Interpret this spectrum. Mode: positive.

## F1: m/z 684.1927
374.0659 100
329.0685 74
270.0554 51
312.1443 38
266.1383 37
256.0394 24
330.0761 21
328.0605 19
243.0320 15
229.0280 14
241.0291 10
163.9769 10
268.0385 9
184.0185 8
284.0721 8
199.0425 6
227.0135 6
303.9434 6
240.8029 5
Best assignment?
Formula candidates: C33H34NO15+ (90% of fragment height); C34H38NO10S2+ (97% of fragment height). Observed at 4.2 min.

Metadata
Acquired on: Q Exactive
Study design: Benchmarking of a chelomics approach (post-column metal infusion to detect metal-binding compounds) against native metabolomics. Tested on E. coli Nissle culture extracts with domoic acid and on purified siderophore and domoic acid standards.
Run type: standard
Material: domoic acid standard
Data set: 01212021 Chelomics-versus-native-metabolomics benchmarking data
Keywords: siderophore, benchmarking, metal-binding, domoic acid
